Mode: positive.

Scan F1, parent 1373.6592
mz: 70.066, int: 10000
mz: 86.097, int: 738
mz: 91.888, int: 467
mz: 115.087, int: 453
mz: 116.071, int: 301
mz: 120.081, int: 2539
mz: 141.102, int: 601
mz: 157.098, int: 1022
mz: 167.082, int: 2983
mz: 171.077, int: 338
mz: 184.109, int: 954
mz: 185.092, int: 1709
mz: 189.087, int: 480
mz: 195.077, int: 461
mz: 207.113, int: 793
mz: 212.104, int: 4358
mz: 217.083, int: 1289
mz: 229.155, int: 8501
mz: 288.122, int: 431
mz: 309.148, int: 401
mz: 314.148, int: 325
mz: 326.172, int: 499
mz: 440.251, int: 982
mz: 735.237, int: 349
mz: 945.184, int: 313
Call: Low-mass fragments fit 167.082 C8H11N2O2+, 157.098 C7H13N2O2+, 141.102 C7H13N2O+, 120.081 C8H10N+, 86.097 C5H12N+, 70.066 C4H8N+. Observed at 367 s.

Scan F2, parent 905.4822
mz: 70.066, int: 10000 C4H8N+
mz: 72.081, int: 668 C4H10N+
mz: 91.887, int: 330
mz: 120.081, int: 3591 C8H10N+
mz: 141.103, int: 798 C7H13N2O+
mz: 153.102, int: 354
mz: 169.097, int: 1217 C8H13N2O2+
mz: 181.098, int: 347
mz: 183.113, int: 361
mz: 199.108, int: 2269 C9H15N2O3+
mz: 216.066, int: 307
mz: 217.134, int: 3926 C13H17N2O+
mz: 219.150, int: 1957 C13H19N2O+
mz: 227.103, int: 4202 C10H15N2O4+
mz: 229.119, int: 1761 C10H17N2O4+
mz: 245.131, int: 1526
mz: 247.147, int: 534
mz: 288.169, int: 473
mz: 316.165, int: 736 C17H22N3O3+
mz: 318.183, int: 600
mz: 321.047, int: 330
mz: 321.196, int: 426 C21H25N2O+
mz: 326.172, int: 530 C15H24N3O5+
mz: 344.182, int: 4426 C15H26N3O6+
Call: [M+H]+ of C46H64N8O11; a weak lead is CC(NC(=O)C(NC(=O)C(N)Cc1ccccc1)C(C)C)C(=O)N1CCCC1C(=O)NC(Cc1ccccc1)C(=O)N1CCCC1C(=O)NC(CCC(=O)O)C(=O)NC(C(=O)O)C(C)C or something close to it. A better scan would help confirm this. Observed at 374 s.
Structure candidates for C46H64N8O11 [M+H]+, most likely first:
  CC(NC(=O)C(NC(=O)C(N)Cc1ccccc1)C(C)C)C(=O)N1CCCC1C(=O)NC(Cc1ccccc1)C(=O)N1CCCC1C(=O)NC(CCC(=O)O)C(=O)NC(C(=O)O)C(C)C 0.63
  not listed 0.37

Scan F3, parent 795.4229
mz: 69.070, int: 514 C5H9+
mz: 70.066, int: 5435 C4H8N+
mz: 72.081, int: 944 C4H10N+
mz: 84.045, int: 445 C4H6NO+
mz: 86.097, int: 8921 C5H12N+
mz: 102.055, int: 1824 C4H8NO2+
mz: 133.061, int: 837 C4H9N2O3+
mz: 197.129, int: 2428 C10H17N2O2+
mz: 213.087, int: 1210 C9H13N2O4+
mz: 225.124, int: 1384 C11H17N2O3+
mz: 230.114, int: 10000 C9H16N3O4+
mz: 329.182, int: 321
mz: 354.167, int: 1324
mz: 439.257, int: 676
mz: 467.251, int: 1608
Call: C36H59N8O12+; most likely C36H58N8O12 as [M+H]+. No structure assigned. Observed at 366 s.

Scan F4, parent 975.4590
mz: 70.066, int: 9136 C4H8N+
mz: 76.004, int: 534 CH2NO3+
mz: 79.959, int: 450
mz: 86.097, int: 699 C5H12N+
mz: 90.079, int: 530
mz: 98.098, int: 461
mz: 101.071, int: 1205 C4H9N2O+
mz: 116.071, int: 2681 C5H10NO2+
mz: 118.986, int: 420
mz: 120.034, int: 435
mz: 120.081, int: 1237 C8H10N+
mz: 129.066, int: 677 C5H9N2O2+
mz: 136.076, int: 1321 C8H10NO+
mz: 195.040, int: 3071 C8H7N2O4+
mz: 212.067, int: 7251 C8H10N3O4+
mz: 229.094, int: 4907 C8H13N4O4+
mz: 233.129, int: 9443 C13H17N2O2+
mz: 233.150, int: 585 C10H21N2O4+
mz: 261.124, int: 10000 C14H17N2O3+
mz: 279.135, int: 1165
mz: 323.100, int: 3799 C14H11N8O2+
mz: 340.126, int: 9888
mz: 376.188, int: 5571
mz: 459.202, int: 649
mz: 487.196, int: 2969
mz: 501.964, int: 564
Call: Tentative composition C47H63N10O13+. Likely class: Polypeptides. Observed at 391 s.

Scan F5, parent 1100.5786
mz: 70.066, int: 10000 C4H8N+
mz: 72.081, int: 554 C4H10N+
mz: 120.081, int: 620 C8H10N+
mz: 127.087, int: 541 C6H11N2O+
mz: 136.076, int: 1895 C8H10NO+
mz: 155.082, int: 4482 C7H11N2O2+
mz: 169.134, int: 371
mz: 183.077, int: 308
mz: 183.150, int: 5259 C10H19N2O+
mz: 211.144, int: 391
mz: 213.087, int: 554 C9H13N2O4+
mz: 217.134, int: 3674 C13H17N2O+
mz: 230.114, int: 3979 C9H16N3O4+
mz: 235.144, int: 1669 C13H19N2O2+
mz: 240.171, int: 867 C12H22N3O2+
mz: 245.129, int: 1531 C14H17N2O2+
mz: 252.135, int: 1641 C12H18N3O3+
mz: 263.139, int: 1520 C14H19N2O3+
mz: 337.224, int: 3630 C17H29N4O3+
mz: 365.219, int: 1276
Call: [M+H]+ of C55H77N11O13; a weak lead is CCC(C)C(NC(=O)C1CCCN1C(=O)CNC(=O)C1CCCN1C(=O)C(Cc1ccccc1)NC(=O)C1CCCN1C(=O)C(Cc1ccc(O)cc1)NC(=O)C(N)C(C)C)C(=O)N1CCCC1C(=O)NC(CC(N)=O)C(=O)O or something close to it. Likely class: Carboxylic acids and derivatives. Observed at 361 s.
Structure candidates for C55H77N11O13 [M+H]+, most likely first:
  CCC(C)C(NC(=O)C1CCCN1C(=O)CNC(=O)C1CCCN1C(=O)C(Cc1ccccc1)NC(=O)C1CCCN1C(=O)C(Cc1ccc(O)cc1)NC(=O)C(N)C(C)C)C(=O)N1CCCC1C(=O)NC(CC(N)=O)C(=O)O 0.56
  not listed 0.44

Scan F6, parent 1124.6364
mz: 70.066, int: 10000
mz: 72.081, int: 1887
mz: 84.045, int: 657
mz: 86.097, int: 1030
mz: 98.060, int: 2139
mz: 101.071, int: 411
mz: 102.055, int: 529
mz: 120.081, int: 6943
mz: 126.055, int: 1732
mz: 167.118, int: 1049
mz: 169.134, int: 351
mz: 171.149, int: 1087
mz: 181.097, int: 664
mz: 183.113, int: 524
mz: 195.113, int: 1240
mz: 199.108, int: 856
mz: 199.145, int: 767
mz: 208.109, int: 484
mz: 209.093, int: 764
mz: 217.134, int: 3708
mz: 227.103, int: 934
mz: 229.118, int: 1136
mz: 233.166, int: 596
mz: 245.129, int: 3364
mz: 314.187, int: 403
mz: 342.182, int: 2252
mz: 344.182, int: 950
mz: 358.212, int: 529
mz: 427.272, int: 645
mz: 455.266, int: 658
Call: Low-mass fragments fit 171.149 C9H19N2O+, 167.118 C9H15N2O+, 126.055 C6H8NO2+, 120.081 C8H10N+, 102.055 C4H8NO2+, 98.060 C5H8NO+, 86.097 C5H12N+, 84.045 C4H6NO+, 72.081 C4H10N+, 70.066 C4H8N+. Observed at 375 s.

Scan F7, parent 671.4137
mz: 70.066, int: 10000 C4H8N+
mz: 72.081, int: 1204 C4H10N+
mz: 98.060, int: 1653 C5H8NO+
mz: 120.081, int: 4226 C8H10N+
mz: 126.055, int: 1938 C6H8NO2+
mz: 167.118, int: 578 C9H15N2O+
mz: 171.149, int: 1075 C9H19N2O+
mz: 195.113, int: 732 C10H15N2O2+
mz: 199.144, int: 858 C10H19N2O2+
mz: 217.134, int: 4050 C13H17N2O+
mz: 245.129, int: 2239 C14H17N2O2+
mz: 263.139, int: 684 C14H19N2O3+
mz: 279.171, int: 1606 C15H23N2O3+
mz: 342.182, int: 540 C19H24N3O3+
mz: 360.192, int: 837 C19H26N3O4+
mz: 376.224, int: 1495 C20H30N3O4+
mz: 473.277, int: 7754 C25H37N4O5+
Call: [M+H]+ of C35H54N6O7; a weak lead is CC(C)CC(NC(=O)C(Cc1ccccc1)NC(=O)C1CCCN1C(=O)C1CCCN1C(=O)C(NC(=O)C(N)C(C)C)C(C)C)C(=O)O or something close to it. Likely class: Polypeptides. Observed at 367 s.
Structure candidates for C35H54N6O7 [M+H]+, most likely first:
  CC(C)CC(NC(=O)C(Cc1ccccc1)NC(=O)C1CCCN1C(=O)C1CCCN1C(=O)C(NC(=O)C(N)C(C)C)C(C)C)C(=O)O 0.61
  CCC(C)C(NC(=O)C(Cc1ccccc1)NC(=O)C1CCCN1C(=O)C1CCCN1C(=O)C(NC(=O)C(N)C(C)C)C(C)C)C(=O)O (in silico) 0.04
  not listed 0.35

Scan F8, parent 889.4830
mz: 70.066, int: 10000 C4H8N+
mz: 72.081, int: 668 C4H10N+
mz: 120.081, int: 692 C8H10N+
mz: 127.087, int: 1520 C6H11N2O+
mz: 136.076, int: 2001 C8H10NO+
mz: 155.082, int: 3247 C7H11N2O2+
mz: 183.149, int: 557 C10H19N2O+
mz: 217.134, int: 3674 C13H17N2O+
mz: 229.155, int: 9019 C11H21N2O3+
mz: 235.145, int: 1733 C13H19N2O2+
mz: 245.129, int: 1792 C14H17N2O2+
mz: 252.135, int: 348
mz: 263.139, int: 1445 C14H19N2O3+
mz: 270.145, int: 333
mz: 286.177, int: 2045 C13H24N3O4+
mz: 337.225, int: 381
mz: 360.192, int: 347
mz: 383.230, int: 4956 C18H31N4O5+
Call: [M+H]+ of C46H64N8O10; a weak lead is CCC(C)C(NC(=O)C1CCCN1C(=O)CNC(=O)C1CCCN1C(=O)C(Cc1ccccc1)NC(=O)C1CCCN1C(=O)C(Cc1ccc(O)cc1)NC(=O)C(N)C(C)C)C(=O)O or something close to it. Likely class: Carboxylic acids and derivatives. Observed at 375 s.
Structure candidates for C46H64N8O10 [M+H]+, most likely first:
  CCC(C)C(NC(=O)C1CCCN1C(=O)CNC(=O)C1CCCN1C(=O)C(Cc1ccccc1)NC(=O)C1CCCN1C(=O)C(Cc1ccc(O)cc1)NC(=O)C(N)C(C)C)C(=O)O 0.23
  CCC(C)C(NC(=O)C1CCCN1C(=O)CNC(=O)C1CCCN1C(=O)C(Cc1ccccc1)NC(=O)C1CCCN1C(=O)C(NC(=O)C(N)Cc1ccc(O)cc1)C(C)C)C(=O)O (in silico) 0.03
  not listed 0.74

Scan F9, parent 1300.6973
mz: 70.066, int: 10000 C4H8N+
mz: 72.081, int: 3850 C4H10N+
mz: 86.097, int: 1396 C5H12N+
mz: 93.102, int: 543
mz: 94.080, int: 577
mz: 120.081, int: 1214 C8H10N+
mz: 127.088, int: 818 C6H11N2O+
mz: 136.076, int: 2128 C8H10NO+
mz: 155.082, int: 6348 C7H11N2O2+
mz: 173.129, int: 4854 C8H17N2O2+
mz: 183.149, int: 6777 C10H19N2O+
mz: 190.782, int: 665
mz: 201.124, int: 7021 C9H17N2O3+
mz: 217.133, int: 3530
mz: 230.115, int: 5591
mz: 233.127, int: 666 C9H13N8+
mz: 235.144, int: 803 C13H19N2O2+
mz: 240.170, int: 1772 C12H22N3O2+
mz: 245.129, int: 1711 C14H17N2O2+
mz: 252.135, int: 1537 C12H18N3O3+
mz: 255.171, int: 749 C13H23N2O3+
mz: 261.124, int: 1205 C14H17N2O3+
mz: 280.165, int: 856
mz: 298.177, int: 737
mz: 300.192, int: 3289 C14H26N3O4+
mz: 316.990, int: 558 C9H5N2O11+
mz: 337.224, int: 4749
mz: 365.220, int: 2065
mz: 594.326, int: 815
mz: 1216.760, int: 631
mz: 1224.207, int: 793
Call: Tentative composition C64H94N13O16+. Observed at 387 s.

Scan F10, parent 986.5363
mz: 70.066, int: 10000 C4H8N+
mz: 72.081, int: 546 C4H10N+
mz: 76.968, int: 341
mz: 86.097, int: 751 C5H12N+
mz: 116.071, int: 468 C5H10NO2+
mz: 120.081, int: 1058 C8H10N+
mz: 127.087, int: 623 C6H11N2O+
mz: 136.076, int: 1898 C8H10NO+
mz: 143.977, int: 416
mz: 155.082, int: 5225 C7H11N2O2+
mz: 163.828, int: 403
mz: 170.041, int: 381
mz: 183.076, int: 472 C8H11N2O3+
mz: 183.150, int: 6494 C10H19N2O+
mz: 211.145, int: 1174 C11H19N2O2+
mz: 217.134, int: 3428 C13H17N2O+
mz: 235.145, int: 1320 C13H19N2O2+
mz: 240.171, int: 934 C12H22N3O2+
mz: 245.129, int: 1349 C14H17N2O2+
mz: 252.135, int: 2119 C12H18N3O3+
mz: 259.954, int: 389
mz: 263.140, int: 1260 C14H19N2O3+
mz: 268.166, int: 462 C13H22N3O3+
mz: 337.224, int: 4429
mz: 360.193, int: 576
mz: 365.218, int: 2159
mz: 480.282, int: 1058
mz: 552.385, int: 463
mz: 726.484, int: 446
mz: 768.491, int: 414
Call: [M+H]+ of C51H71N9O11; a weak lead is CCC(C)C(NC(=O)C1CCCN1C(=O)CNC(=O)C1CCCN1C(=O)C(Cc1ccccc1)NC(=O)C1CCCN1C(=O)C(Cc1ccc(O)cc1)NC(=O)C(N)C(C)C)C(=O)N1CCCC1C(=O)O or something close to it. Observed at 381 s.
Structure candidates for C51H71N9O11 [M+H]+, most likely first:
  CCC(C)C(NC(=O)C1CCCN1C(=O)CNC(=O)C1CCCN1C(=O)C(Cc1ccccc1)NC(=O)C1CCCN1C(=O)C(Cc1ccc(O)cc1)NC(=O)C(N)C(C)C)C(=O)N1CCCC1C(=O)O 0.35
  not listed 0.65

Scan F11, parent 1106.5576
mz: 70.029, int: 964 C3H4NO+
mz: 70.066, int: 5444 C4H8N+
mz: 72.102, int: 544
mz: 84.045, int: 1186 C4H6NO+
mz: 86.097, int: 10000 C5H12N+
mz: 87.055, int: 1578 C3H7N2O+
mz: 89.100, int: 627
mz: 91.890, int: 2438
mz: 101.071, int: 1576 C4H9N2O+
mz: 116.071, int: 1841 C5H10NO2+
mz: 120.081, int: 2349 C8H10N+
mz: 121.979, int: 696
mz: 133.061, int: 715 C4H9N2O3+
mz: 136.076, int: 1265 C8H10NO+
mz: 136.888, int: 727
mz: 154.159, int: 906 C10H20N+
mz: 183.149, int: 1179 C10H19N2O+
mz: 226.081, int: 726
mz: 226.258, int: 695
mz: 230.078, int: 2439 C8H12N3O5+
mz: 231.114, int: 1194 C13H15N2O2+
mz: 233.129, int: 6123 C13H17N2O2+
mz: 233.166, int: 1093 C14H21N2O+
mz: 243.109, int: 1207
mz: 247.105, int: 1102 C9H11N8O+
mz: 248.139, int: 1107 C13H18N3O2+
mz: 261.123, int: 3140 C14H17N2O3+
mz: 325.148, int: 631
mz: 338.161, int: 692
mz: 343.160, int: 948 C13H27O10+
mz: 358.135, int: 872
mz: 370.805, int: 707
mz: 378.656, int: 647
mz: 643.540, int: 756
mz: 651.057, int: 789
Call: Tentative composition C53H76N11O15+. Observed at 360 s.

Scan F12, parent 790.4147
mz: 70.066, int: 10000 C4H8N+
mz: 120.081, int: 2991 C8H10N+
mz: 127.087, int: 1415 C6H11N2O+
mz: 136.076, int: 2610 C8H10NO+
mz: 155.082, int: 3162 C7H11N2O2+
mz: 183.150, int: 490 C10H19N2O+
mz: 217.134, int: 1106 C13H17N2O+
mz: 229.155, int: 7437 C11H21N2O3+
mz: 233.129, int: 1893 C13H17N2O2+
mz: 245.129, int: 504 C14H17N2O2+
mz: 261.124, int: 1342 C14H17N2O3+
mz: 286.177, int: 1798 C13H24N3O4+
mz: 383.230, int: 2136 C18H31N4O5+
Call: [M+H]+ of C41H55N7O9; a weak lead is CCC(C)C(NC(=O)C1CCCN1C(=O)CNC(=O)C1CCCN1C(=O)C(Cc1ccccc1)NC(=O)C1CCCN1C(=O)C(N)Cc1ccc(O)cc1)C(=O)O or something close to it. Observed at 362 s.
Structure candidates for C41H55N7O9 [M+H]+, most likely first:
  CCC(C)C(NC(=O)C1CCCN1C(=O)CNC(=O)C1CCCN1C(=O)C(Cc1ccccc1)NC(=O)C1CCCN1C(=O)C(N)Cc1ccc(O)cc1)C(=O)O 0.70
  CC(C)CC(NC(=O)C1CCCN1C(=O)CNC(=O)C1CCCN1C(=O)C(Cc1ccccc1)NC(=O)C1CCCN1C(=O)C(N)Cc1ccc(O)cc1)C(=O)O (in silico) 0.03
  not listed 0.27

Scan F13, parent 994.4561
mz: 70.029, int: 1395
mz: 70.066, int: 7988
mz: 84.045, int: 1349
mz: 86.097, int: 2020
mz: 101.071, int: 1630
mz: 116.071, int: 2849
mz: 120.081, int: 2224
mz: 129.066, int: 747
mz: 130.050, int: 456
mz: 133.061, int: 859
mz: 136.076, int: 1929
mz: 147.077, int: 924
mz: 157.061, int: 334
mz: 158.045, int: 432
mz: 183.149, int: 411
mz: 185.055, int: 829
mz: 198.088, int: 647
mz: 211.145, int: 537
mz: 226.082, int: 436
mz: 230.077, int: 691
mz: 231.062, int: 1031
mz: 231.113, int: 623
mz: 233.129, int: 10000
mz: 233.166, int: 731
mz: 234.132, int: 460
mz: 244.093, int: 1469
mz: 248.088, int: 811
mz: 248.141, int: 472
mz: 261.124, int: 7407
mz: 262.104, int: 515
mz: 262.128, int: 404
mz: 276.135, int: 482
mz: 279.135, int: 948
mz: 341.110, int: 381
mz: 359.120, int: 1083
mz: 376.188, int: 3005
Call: Low-mass fragments fit 147.077 C5H11N2O3+, 136.076 C8H10NO+, 129.066 C5H9N2O2+, 120.081 C8H10N+, 116.071 C5H10NO2+, 101.071 C4H9N2O+, 86.097 C5H12N+, 84.045 C4H6NO+, 70.066 C4H8N+, 70.029 C3H4NO+. Observed at 376 s.

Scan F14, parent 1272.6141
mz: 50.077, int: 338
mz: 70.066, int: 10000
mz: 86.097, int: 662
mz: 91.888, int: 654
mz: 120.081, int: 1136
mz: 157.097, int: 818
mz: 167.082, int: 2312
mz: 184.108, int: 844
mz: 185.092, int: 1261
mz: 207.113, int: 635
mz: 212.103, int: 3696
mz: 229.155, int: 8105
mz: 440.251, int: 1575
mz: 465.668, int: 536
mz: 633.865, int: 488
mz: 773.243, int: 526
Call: Low-mass fragments fit 167.082 C8H11N2O2+, 157.097 C7H13N2O2+, 86.097 C5H12N+, 70.066 C4H8N+. Observed at 371 s.

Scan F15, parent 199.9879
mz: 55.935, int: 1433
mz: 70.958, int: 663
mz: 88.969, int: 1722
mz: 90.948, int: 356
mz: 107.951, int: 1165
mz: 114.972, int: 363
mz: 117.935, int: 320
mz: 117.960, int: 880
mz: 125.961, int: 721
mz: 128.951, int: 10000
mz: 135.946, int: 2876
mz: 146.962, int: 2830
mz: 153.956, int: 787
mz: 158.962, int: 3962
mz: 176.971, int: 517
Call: Likely inorganic or metal-containing ion. Observed at 389 s.

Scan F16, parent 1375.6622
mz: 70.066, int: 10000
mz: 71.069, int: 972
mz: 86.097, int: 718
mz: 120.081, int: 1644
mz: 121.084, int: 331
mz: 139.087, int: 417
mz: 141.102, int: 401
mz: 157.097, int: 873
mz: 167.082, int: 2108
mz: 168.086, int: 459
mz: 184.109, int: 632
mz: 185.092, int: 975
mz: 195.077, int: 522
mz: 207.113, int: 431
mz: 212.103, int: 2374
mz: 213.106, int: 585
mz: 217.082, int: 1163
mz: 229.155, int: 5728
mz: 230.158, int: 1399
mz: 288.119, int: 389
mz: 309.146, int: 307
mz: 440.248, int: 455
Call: Low-mass fragments fit 167.082 C8H11N2O2+, 157.097 C7H13N2O2+, 120.081 C8H10N+, 86.097 C5H12N+, 70.066 C4H8N+. Observed at 364 s.

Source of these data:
Organism: Eubacterium hallii
Mass spectrometer: Q Exactive
Time: 48 h
Method: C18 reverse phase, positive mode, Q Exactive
Extract: methanol-water (1:1)
Setting: anaerobic culture
Medium: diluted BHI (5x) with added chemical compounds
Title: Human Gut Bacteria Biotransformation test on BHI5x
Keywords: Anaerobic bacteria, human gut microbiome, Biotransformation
